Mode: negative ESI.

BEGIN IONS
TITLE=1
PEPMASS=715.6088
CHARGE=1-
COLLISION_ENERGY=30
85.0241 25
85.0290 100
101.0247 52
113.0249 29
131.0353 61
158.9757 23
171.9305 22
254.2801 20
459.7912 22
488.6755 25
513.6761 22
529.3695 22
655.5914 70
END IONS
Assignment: Tentative composition C42H83O8-. A better scan would help confirm this. It comes off at 15.2 min.

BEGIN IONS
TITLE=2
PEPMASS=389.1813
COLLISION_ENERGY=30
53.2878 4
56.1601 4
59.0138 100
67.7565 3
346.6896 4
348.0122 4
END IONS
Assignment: Tentative composition C18H29O9-. The spectrum may be mixed. It comes off at 15.2 min.
Annotated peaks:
  59.0138 C2H3O2-

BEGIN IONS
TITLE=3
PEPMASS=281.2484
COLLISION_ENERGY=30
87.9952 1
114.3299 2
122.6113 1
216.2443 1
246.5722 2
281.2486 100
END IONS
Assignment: Ion formula C18H33O2-; adduct and structure open. May be an in-source fragment. It comes off at 15.2 min.

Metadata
Source: Caenorhabditis elegans
Mass spectrometer: Thermo Orbitrap ID-X Tribrid
Method: negative mode lipidomics, C18
Time: day 1 adult
Material: whole worms (day 1 adults)
Medium: NGM plates with OP50, 51 mM NaCl
Genotype: osm-8(dr170) mutant
Run details: sample source: C.Elegans tissue
Dataset: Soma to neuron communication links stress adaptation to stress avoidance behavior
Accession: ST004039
